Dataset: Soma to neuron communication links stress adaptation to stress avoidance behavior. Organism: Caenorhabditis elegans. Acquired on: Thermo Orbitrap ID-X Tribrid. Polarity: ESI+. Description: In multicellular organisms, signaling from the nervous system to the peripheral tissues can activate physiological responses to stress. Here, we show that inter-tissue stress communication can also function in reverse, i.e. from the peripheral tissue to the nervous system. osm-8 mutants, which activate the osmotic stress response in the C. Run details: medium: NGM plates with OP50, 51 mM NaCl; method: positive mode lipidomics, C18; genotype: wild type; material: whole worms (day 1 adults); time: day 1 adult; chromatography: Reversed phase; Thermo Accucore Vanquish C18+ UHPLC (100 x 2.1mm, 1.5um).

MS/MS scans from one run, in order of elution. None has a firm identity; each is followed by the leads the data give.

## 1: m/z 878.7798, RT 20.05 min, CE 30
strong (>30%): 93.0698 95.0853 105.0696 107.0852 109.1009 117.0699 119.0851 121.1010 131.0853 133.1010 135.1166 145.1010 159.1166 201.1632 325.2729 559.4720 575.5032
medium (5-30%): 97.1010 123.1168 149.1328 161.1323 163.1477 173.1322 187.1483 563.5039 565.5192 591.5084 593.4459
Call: The ion is C54H104NO7+. Likely class: Glycerolipids. A better scan would help confirm this. (p = 0.95) The spectrum may be mixed.
Assigned peaks: 93.0698: C7H9+ | 95.0853: C7H11+ | 97.1010: C7H13+ | 105.0696: C8H9+ | 107.0852: C8H11+ | 109.1009: C8H13+ | 117.0699: C9H9+ | 119.0851: C9H11+ | 121.1010: C9H13+ | 123.1168: C9H15+ | 131.0853: C10H11+ | 133.1010: C10H13+ | 135.1166: C10H15+ | 145.1010: C11H13+ | 149.1328: C11H17+ | 159.1166: C12H15+ | 161.1323: C12H17+ | 163.1477: C12H19+ | 173.1322: C13H17+ | 187.1483: C14H19+ | 201.1632: C15H21+ | 325.2729: C20H37O3+ | 563.5039: C36H67O4+ | 565.5192: C36H69O4+ | 575.5032: C37H67O4+

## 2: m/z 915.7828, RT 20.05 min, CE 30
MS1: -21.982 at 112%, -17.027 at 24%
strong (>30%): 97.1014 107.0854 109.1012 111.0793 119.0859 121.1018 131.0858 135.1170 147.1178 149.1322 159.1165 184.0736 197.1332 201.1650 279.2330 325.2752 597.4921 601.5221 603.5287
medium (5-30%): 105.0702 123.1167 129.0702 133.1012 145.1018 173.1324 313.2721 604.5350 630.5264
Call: Fragments with one fitting formula: 173.1324 C13H17+, 159.1165 C12H15+, 149.1322 C11H17+, 135.1170 C10H15+, 133.1012 C10H13+, 123.1167 C9H15+, 109.1012 C8H13+, 107.0854 C8H11+, 97.1014 C7H13+.

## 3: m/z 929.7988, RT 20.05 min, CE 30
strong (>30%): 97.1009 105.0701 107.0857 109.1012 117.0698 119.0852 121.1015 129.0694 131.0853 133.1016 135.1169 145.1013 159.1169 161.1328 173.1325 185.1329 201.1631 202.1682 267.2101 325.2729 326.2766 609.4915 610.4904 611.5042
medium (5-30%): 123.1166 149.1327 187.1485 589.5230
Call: Fragments with one fitting formula: 173.1325 C13H17+, 159.1169 C12H15+, 145.1013 C11H13+, 135.1169 C10H15+, 131.0853 C10H11+, 129.0694 C10H9+, 123.1166 C9H15+, 119.0852 C9H11+, 117.0698 C9H9+, 109.1012 C8H13+, 107.0857 C8H11+, 105.0701 C8H9+, 97.1009 C7H13+. The spectrum may be mixed.
